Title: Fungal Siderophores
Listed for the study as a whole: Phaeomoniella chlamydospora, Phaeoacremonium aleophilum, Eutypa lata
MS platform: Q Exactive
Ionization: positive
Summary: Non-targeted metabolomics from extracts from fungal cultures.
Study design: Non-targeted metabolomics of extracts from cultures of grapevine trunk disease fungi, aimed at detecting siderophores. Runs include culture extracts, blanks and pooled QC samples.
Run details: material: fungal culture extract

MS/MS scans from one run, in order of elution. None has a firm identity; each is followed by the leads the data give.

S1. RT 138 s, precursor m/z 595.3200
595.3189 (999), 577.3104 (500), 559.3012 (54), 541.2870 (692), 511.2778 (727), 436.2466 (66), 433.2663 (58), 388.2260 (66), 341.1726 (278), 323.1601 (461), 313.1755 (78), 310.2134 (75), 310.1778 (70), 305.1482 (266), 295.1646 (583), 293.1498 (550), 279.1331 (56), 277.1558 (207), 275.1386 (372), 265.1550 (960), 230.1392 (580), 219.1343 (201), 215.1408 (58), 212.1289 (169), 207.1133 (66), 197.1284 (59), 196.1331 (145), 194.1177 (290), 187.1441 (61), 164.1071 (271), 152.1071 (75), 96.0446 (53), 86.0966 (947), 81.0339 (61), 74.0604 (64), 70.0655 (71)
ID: Mass differences fit H2O to 577.3104, 3 H2O to 541.2870. Small ions: 164.1071 C10H14NO+, 152.1071 C9H14NO+, 96.0446 C5H6NO+, 86.0966 C5H12N+, 81.0339 C5H5O+, 74.0604 C3H8NO+, 70.0655 C4H8N+. Tentative formulas, best first: C25H47N4O12+ 0.18. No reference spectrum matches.

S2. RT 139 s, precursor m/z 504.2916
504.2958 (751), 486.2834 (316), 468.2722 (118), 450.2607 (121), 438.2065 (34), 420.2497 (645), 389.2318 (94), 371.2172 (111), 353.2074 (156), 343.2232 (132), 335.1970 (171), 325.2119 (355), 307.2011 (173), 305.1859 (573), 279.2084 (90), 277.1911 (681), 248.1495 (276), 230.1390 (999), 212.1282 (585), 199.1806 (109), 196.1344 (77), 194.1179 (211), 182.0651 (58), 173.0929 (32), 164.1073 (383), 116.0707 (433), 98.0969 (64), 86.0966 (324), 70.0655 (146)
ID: Mass differences fit 3 H2O to 450.2607. Tentative formulas, best first: C23H42N3O9+ 0.50. If right, neutral C23H41N3O9, [M+H]+. Assuming C23H42N3O9+: assigned ions: 486.2834 C23H40N3O8+, 468.2722 C23H38N3O7+, 450.2607 C23H36N3O6+, 420.2497 C22H34N3O5+, 371.2172 C18H31N2O6+, 353.2074 C18H29N2O5+, 343.2232 C17H31N2O5+, 325.2119 C17H29N2O4+, 307.2011 C17H27N2O3+, 277.1911 C16H25N2O2+, 248.1495 C11H22NO5+, 230.1390 C11H20NO4+, 212.1282 C11H18NO3+, 199.1806 C11H23N2O+, 196.1344 C11H18NO2+, 194.1179 C11H16NO2+, 164.1073 C10H14NO+, 116.0707 C5H10NO2+, 98.0969 C6H12N+, 86.0966 C5H12N+, 70.0655 C4H8N+. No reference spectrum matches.

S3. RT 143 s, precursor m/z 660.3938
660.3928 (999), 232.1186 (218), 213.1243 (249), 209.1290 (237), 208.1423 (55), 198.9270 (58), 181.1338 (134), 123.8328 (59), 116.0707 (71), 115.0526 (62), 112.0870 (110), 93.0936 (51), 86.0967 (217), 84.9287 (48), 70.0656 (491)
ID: Small ions: 116.0707 C5H10NO2+, 112.0870 C5H10N3+, 86.0967 C5H12N+, 70.0656 C4H8N+. Formula: undetermined. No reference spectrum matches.

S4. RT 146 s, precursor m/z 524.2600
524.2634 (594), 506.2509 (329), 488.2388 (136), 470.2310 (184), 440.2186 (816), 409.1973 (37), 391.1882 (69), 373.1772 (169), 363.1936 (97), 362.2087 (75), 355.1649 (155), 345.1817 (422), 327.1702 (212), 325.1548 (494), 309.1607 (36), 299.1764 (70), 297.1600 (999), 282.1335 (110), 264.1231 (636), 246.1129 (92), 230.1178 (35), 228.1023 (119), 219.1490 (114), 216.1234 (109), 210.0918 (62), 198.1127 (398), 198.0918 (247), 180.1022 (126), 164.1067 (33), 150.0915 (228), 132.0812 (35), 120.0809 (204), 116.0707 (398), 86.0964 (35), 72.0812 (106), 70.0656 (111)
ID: Ion C25H38N3O9+, likely [M+H]+ of C25H37N3O9; structure open. Confidence 0.78.
Chance of each structure for C25H37N3O9 [M+H]+: CC(C)C(NC(=O)C(Cc1ccccc1)NCC(=O)C(O)C(O)C(O)CO)C(=O)N1CCCC1C(=O)O (in silico): 15% | not listed: 85%
Peak formulas, by exact mass: 70.0656 C4H8N+ | 72.0812 C4H10N+ | 116.0707 C5H10NO2+ | 120.0809 C8H10N+ | 150.0915 C9H12NO+ | 180.1022 C10H14NO2+ | 198.0918 C13H12NO+ | 198.1127 C10H16NO3+ | 210.0918 C14H12NO+ | 216.1234 C10H18NO4+ | 219.1490 C13H19N2O+ | 228.1023 C14H14NO2+ | 246.1129 C14H16NO3+ | 264.1231 C14H18NO4+ | 282.1335 C14H20NO5+ | 297.1600 C18H21N2O2+ | 299.1764 C18H23N2O2+ | 327.1702 C19H23N2O3+ | 345.1817 C19H25N2O4+ | 362.2087 C19H28N3O4+ | 373.1772 C20H25N2O5+ | 391.1882 C20H27N2O6+ | 440.2186 C24H30N3O5+ loss of CH8O4 | 470.2310 C25H32N3O6+ loss of 3 H2O | 488.2388 C25H34N3O7+ loss of 2 H2O | 506.2509 C25H36N3O8+ loss of H2O | 524.2634 C25H38N3O9+ precursor

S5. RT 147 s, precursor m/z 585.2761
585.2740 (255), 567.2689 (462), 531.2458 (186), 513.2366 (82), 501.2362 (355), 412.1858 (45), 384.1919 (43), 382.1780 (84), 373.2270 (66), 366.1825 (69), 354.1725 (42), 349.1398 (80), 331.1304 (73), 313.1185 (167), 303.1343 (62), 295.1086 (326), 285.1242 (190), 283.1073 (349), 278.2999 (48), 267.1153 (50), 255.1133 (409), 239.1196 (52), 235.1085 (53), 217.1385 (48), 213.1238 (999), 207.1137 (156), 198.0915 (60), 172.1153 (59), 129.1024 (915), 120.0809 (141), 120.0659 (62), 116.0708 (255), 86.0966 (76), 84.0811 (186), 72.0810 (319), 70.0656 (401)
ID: Mass differences fit 3 H2O to 531.2458. Tentative formulas, best first: C26H41N4O11+ 0.51. If right, neutral C26H40N4O11, [M+H]+. Assuming C26H41N4O11+: fragment formulas: 567.2689 C26H39N4O10+, 531.2458 C26H35N4O8+, 513.2366 C26H33N4O7+, 501.2362 C25H33N4O7+, 373.2270 C25H29N2O+, 349.1398 C17H21N2O6+, 331.1304 C17H19N2O5+, 313.1185 C17H17N2O4+, 303.1343 C16H19N2O4+, 295.1086 C17H15N2O3+, 285.1242 C16H17N2O3+, 283.1073 C16H15N2O3+, 255.1133 C15H15N2O2+, 235.1085 C12H15N2O3+, 213.1238 C10H17N2O3+, 207.1137 C11H15N2O2+, 198.0915 C13H12NO+, 129.1024 C6H13N2O+, 120.0809 C8H10N+, 120.0659 C4H10NO3+, 116.0708 C5H10NO2+, 86.0966 C5H12N+, 84.0811 C5H10N+, 72.0810 C4H10N+, 70.0656 C4H8N+. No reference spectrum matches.

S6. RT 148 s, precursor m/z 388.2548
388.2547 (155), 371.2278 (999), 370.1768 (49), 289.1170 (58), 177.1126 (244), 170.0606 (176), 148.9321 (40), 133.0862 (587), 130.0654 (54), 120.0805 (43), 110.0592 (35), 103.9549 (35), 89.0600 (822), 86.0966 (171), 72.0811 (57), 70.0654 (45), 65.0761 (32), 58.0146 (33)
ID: Likely Octaethylene glycol, OCCOCCOCCOCCOCCOCCOCCOCCO (C16H34O9, [M+NH4]+). Class: Organooxygen compounds. Confidence 0.89.
Chance of each structure for C16H34O9 [M+NH4]+: Octaethylene glycol, OCCOCCOCCOCCOCCOCCOCCOCCO: 89% | not listed: 11%
Peak formulas, by exact mass: 89.0600 C4H9O2+ (piece *CCOCCO) | 133.0862 C6H13O3+ (piece *CCOCCOCCO) | 177.1126 C8H17O4+ (piece *CCOCCOCCOCCO) | 371.2278 C16H35O9+ loss of NH3 | 388.2547 C16H38NO9+ precursor

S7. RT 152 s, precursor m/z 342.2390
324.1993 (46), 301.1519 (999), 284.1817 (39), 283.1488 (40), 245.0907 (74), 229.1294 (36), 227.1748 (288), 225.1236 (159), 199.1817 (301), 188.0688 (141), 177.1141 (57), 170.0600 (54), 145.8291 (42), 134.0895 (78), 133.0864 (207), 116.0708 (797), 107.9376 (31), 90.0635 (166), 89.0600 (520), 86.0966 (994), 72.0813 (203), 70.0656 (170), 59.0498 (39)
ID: Ion C17H32N3O4+, likely [M+H]+ of C17H31N3O4; structure open. Confidence 0.92.
Chance of each structure for C17H31N3O4 [M+H]+: Ile-Ile-Pro, CCC(C)C(N)C(=O)NC(C(=O)N1CCCC1C(=O)O)C(C)CC: 6% | Ile-Leu-Pro, CCC(C)C(N)C(=O)NC(CC(C)C)C(=O)N1CCCC1C(=O)O: 3% | Leu-Ile-Pro, CCC(C)C(NC(=O)C(N)CC(C)C)C(=O)N1CCCC1C(=O)O: 3% | not listed: 88%
Peak formulas, by exact mass: 70.0656 C4H8N+ | 72.0813 C4H10N+ | 86.0966 C5H12N+ | 116.0708 C5H10NO2+ | 170.0600 C11H8NO+ | 199.1817 C11H23N2O+ | 225.1236 C11H17N2O3+

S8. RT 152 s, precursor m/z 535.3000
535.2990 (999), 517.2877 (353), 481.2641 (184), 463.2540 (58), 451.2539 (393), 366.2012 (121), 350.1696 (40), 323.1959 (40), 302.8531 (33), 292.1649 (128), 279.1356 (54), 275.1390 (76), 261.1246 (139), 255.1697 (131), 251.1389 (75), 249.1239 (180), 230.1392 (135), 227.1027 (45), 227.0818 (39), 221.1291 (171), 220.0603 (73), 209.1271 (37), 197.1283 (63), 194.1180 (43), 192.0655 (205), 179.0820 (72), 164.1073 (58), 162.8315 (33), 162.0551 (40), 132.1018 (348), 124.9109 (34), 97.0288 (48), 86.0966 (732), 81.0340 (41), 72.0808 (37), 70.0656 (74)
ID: Small ions: 164.1073 C10H14NO+, 132.1018 C6H14NO2+, 97.0288 C5H5O2+, 86.0966 C5H12N+, 81.0340 C5H5O+, 72.0808 C4H10N+, 70.0656 C4H8N+. Tentative formulas, best first: C26H44N2NaO8+ 0.08. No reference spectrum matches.

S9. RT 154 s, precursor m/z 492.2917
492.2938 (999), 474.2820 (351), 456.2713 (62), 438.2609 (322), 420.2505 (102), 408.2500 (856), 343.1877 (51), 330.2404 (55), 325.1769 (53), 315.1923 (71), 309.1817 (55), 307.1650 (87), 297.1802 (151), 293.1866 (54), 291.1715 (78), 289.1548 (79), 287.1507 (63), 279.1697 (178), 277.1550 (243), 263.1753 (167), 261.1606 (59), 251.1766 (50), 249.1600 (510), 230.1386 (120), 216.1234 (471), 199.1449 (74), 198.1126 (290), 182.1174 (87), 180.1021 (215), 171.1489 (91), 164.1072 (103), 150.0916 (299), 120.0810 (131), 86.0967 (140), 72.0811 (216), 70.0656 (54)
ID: Tentative composition C22H42N3O9+. Confidence 0.68.
Peak formulas, by exact mass: 70.0656 C4H8N+ | 72.0811 C4H10N+ | 86.0967 C5H12N+ | 120.0810 C8H10N+ | 150.0916 C9H12NO+ | 164.1072 C10H14NO+ | 171.1489 C9H19N2O+ | 180.1021 C10H14NO2+ | 182.1174 C10H16NO2+ | 198.1126 C10H16NO3+ | 199.1449 C10H19N2O2+ | 216.1234 C10H18NO4+ | 230.1386 C11H20NO4+ | 249.1600 C14H21N2O2+ | 251.1766 C14H23N2O2+ | 261.1606 C15H21N2O2+ | 263.1753 C15H23N2O2+ | 297.1802 C15H25N2O4+ | 315.1923 C15H27N2O5+ | 343.1877 C16H27N2O6+ | 408.2500 C21H34N3O5+ loss of CH8O4 | 420.2505 C22H34N3O5+ loss of H8O4 | 438.2609 C22H36N3O6+ loss of 3 H2O | 456.2713 C22H38N3O7+ loss of 2 H2O | 474.2820 C22H40N3O8+ loss of H2O | 492.2938 C22H42N3O9+ precursor

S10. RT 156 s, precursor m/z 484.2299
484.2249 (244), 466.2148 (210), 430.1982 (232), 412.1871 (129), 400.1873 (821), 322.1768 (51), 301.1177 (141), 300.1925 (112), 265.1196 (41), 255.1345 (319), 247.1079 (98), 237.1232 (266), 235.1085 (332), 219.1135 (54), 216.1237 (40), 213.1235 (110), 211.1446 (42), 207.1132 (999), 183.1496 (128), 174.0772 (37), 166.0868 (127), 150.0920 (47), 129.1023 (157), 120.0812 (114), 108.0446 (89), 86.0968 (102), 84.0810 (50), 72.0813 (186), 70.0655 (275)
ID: Mass differences fit 3 H2O to 430.1982. Small ions: 166.0868 C9H12NO2+, 129.1023 C6H13N2O+, 120.0812 C8H10N+, 108.0446 C6H6NO+, 86.0968 C5H12N+, 84.0810 C5H10N+, 72.0813 C4H10N+, 70.0655 C4H8N+. Tentative formulas, best first: C22H34N3O9+ 0.44. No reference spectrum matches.

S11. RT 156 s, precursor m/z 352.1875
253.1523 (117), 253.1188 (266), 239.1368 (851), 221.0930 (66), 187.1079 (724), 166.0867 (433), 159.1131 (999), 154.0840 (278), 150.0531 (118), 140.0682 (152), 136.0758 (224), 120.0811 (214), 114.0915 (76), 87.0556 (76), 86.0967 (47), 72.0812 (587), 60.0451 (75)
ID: Ion C17H26N3O5+, likely [M+H]+ of C17H25N3O5; structure open. Class: Polypeptides. Confidence 0.92.
Chance of each structure for C17H25N3O5 [M+H]+: Val-Ser-Phe, CC(C)C(N)C(=O)NC(CO)C(=O)NC(Cc1ccccc1)C(=O)O: 26% | Ser-Val-Phe, CC(C)C(NC(=O)C(N)CO)C(=O)NC(Cc1ccccc1)C(=O)O: 3% | not listed: 71%
Peak formulas, by exact mass: 60.0451 C2H6NO+ | 72.0812 C4H10N+ | 86.0967 C5H12N+ | 87.0556 C3H7N2O+ | 114.0915 C6H12NO+ | 120.0811 C8H10N+ | 136.0758 C8H10NO+ | 159.1131 C7H15N2O2+ | 166.0867 C9H12NO2+ | 187.1079 C8H15N2O3+ | 221.0930 C11H13N2O3+ | 253.1188 C12H17N2O4+ loss of C5H9NO

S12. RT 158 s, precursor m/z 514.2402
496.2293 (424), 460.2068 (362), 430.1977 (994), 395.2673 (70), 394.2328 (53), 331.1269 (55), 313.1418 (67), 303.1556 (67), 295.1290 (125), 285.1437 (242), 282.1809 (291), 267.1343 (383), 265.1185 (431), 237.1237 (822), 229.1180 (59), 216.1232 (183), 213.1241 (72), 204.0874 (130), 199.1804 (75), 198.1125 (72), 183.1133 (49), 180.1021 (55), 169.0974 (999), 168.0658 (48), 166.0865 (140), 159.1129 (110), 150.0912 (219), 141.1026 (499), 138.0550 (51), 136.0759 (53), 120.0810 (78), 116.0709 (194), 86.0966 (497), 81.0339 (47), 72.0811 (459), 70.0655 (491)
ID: Mass differences fit H2O to 496.2293. Tentative formulas, best first: C23H36N3O10+ 0.84. If right, neutral C23H35N3O10, [M+H]+. Assuming C23H36N3O10+: assigned ions: 496.2293 C23H34N3O9+, 430.1977 C22H28N3O6+, 394.2328 C20H32N3O5+, 303.1556 C13H23N2O6+, 295.1290 C14H19N2O5+, 282.1809 C14H24N3O3+, 267.1343 C13H19N2O4+, 265.1185 C13H17N2O4+, 237.1237 C12H17N2O3+, 229.1180 C10H17N2O4+, 216.1232 C10H18NO4+, 213.1241 C10H17N2O3+, 204.0874 C8H14NO5+, 199.1804 C11H23N2O+, 198.1125 C10H16NO3+, 183.1133 C9H15N2O2+, 180.1021 C10H14NO2+, 169.0974 C8H13N2O2+, 168.0658 C8H10NO3+, 166.0865 C9H12NO2+, 159.1129 C7H15N2O2+, 150.0912 C9H12NO+, 141.1026 C7H13N2O+, 138.0550 C7H8NO2+, 136.0759 C8H10NO+, 120.0810 C8H10N+, 116.0709 C5H10NO2+, 86.0966 C5H12N+, 81.0339 C5H5O+, 72.0811 C4H10N+, 70.0655 C4H8N+. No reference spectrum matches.

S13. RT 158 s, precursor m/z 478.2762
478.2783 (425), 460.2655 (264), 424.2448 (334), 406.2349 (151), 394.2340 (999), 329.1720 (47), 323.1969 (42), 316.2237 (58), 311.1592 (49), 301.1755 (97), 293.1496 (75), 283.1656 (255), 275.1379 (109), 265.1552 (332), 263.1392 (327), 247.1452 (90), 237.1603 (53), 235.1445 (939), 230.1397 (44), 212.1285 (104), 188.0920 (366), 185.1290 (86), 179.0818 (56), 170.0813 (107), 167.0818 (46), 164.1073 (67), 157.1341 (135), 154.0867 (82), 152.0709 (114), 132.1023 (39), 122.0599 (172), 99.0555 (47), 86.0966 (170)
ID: Tentative composition C21H40N3O9+. This ion alone may not settle the call. Confidence 0.60.
Peak formulas, by exact mass: 86.0966 C5H12N+ | 99.0555 C4H7N2O+ | 122.0599 C7H8NO+ | 152.0709 C8H10NO2+ | 154.0867 C8H12NO2+ | 157.1341 C8H17N2O+ | 164.1073 C10H14NO+ | 167.0818 C8H11N2O2+ | 170.0813 C8H12NO3+ | 179.0818 C9H11N2O2+ | 185.1290 C9H17N2O2+ | 188.0920 C8H14NO4+ | 212.1285 C11H18NO3+ | 230.1397 C11H20NO4+ | 235.1445 C13H19N2O2+ | 237.1603 C13H21N2O2+ | 247.1452 C14H19N2O2+ | 283.1656 C14H23N2O4+ | 301.1755 C14H25N2O5+ | 316.2237 C15H30N3O4+ | 329.1720 C15H25N2O6+ | 394.2340 C20H32N3O5+ loss of CH8O4 | 406.2349 C21H32N3O5+ loss of H8O4 | 424.2448 C21H34N3O6+ loss of 3 H2O | 460.2655 C21H38N3O8+ loss of H2O | 478.2783 C21H40N3O9+ precursor

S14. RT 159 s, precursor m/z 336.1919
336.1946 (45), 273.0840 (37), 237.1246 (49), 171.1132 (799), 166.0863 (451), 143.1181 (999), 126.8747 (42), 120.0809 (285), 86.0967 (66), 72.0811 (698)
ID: Tentatively Ala-Val-Phe, CC(N)C(=O)NC(C(=O)NC(Cc1ccccc1)C(=O)O)C(C)C or a related isomer (C17H25N3O4, [M+H]+). Class: Polypeptides. Confidence 0.53.
Chance of each structure for C17H25N3O4 [M+H]+: Ala-Val-Phe, CC(N)C(=O)NC(C(=O)NC(Cc1ccccc1)C(=O)O)C(C)C: 25% | Val-Ala-Phe, CC(NC(=O)C(N)C(C)C)C(=O)NC(Cc1ccccc1)C(=O)O: 7% | not listed: 68%
Peak formulas, by exact mass: 72.0811 C4H10N+ | 86.0967 C5H12N+ | 120.0809 C8H10N+ | 143.1181 C7H15N2O+ | 166.0863 C9H12NO2+ | 171.1132 C8H15N2O2+ | 237.1246 C12H17N2O3+ loss of C5H9NO | 336.1946 C17H26N3O4+ precursor

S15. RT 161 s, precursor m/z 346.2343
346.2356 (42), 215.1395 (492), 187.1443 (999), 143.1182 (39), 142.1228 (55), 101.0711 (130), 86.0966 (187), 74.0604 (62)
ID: Tentatively Thr-Leu-Ile, CCC(C)C(NC(=O)C(CC(C)C)NC(=O)C(N)C(C)O)C(=O)O or a related isomer (C16H31N3O5, [M+H]+). Class: Polypeptides. Confidence 0.52.
Chance of each structure for C16H31N3O5 [M+H]+: Thr-Ile-Ile, CCC(C)C(NC(=O)C(NC(=O)C(N)C(C)O)C(C)CC)C(=O)O: 13% | Thr-Ile-Leu, CCC(C)C(NC(=O)C(N)C(C)O)C(=O)NC(CC(C)C)C(=O)O: 7% | Thr-Leu-Ile, CCC(C)C(NC(=O)C(CC(C)C)NC(=O)C(N)C(C)O)C(=O)O: 5% | not listed: 75%
Peak formulas, by exact mass: 74.0604 C3H8NO+ | 86.0966 C5H12N+ | 101.0711 C4H9N2O+ | 142.1228 C8H16NO+ | 187.1443 C9H19N2O2+ | 215.1395 C10H19N2O3+ | 346.2356 C16H32N3O5+ precursor

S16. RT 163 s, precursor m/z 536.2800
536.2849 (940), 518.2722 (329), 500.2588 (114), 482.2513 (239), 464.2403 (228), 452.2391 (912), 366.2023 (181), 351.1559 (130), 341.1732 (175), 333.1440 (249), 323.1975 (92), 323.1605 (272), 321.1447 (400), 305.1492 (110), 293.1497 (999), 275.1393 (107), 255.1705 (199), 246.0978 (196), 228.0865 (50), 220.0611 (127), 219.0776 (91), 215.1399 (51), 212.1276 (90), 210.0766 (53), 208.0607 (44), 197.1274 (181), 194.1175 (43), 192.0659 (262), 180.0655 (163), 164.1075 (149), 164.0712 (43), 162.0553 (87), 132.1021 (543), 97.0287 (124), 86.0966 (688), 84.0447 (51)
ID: Mass differences fit 2 H2O to 500.2588. Small ions: 164.1075 C10H14NO+, 132.1021 C6H14NO2+, 97.0287 C5H5O2+, 86.0966 C5H12N+, 84.0447 C4H6NO+. Formula: undetermined. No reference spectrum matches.
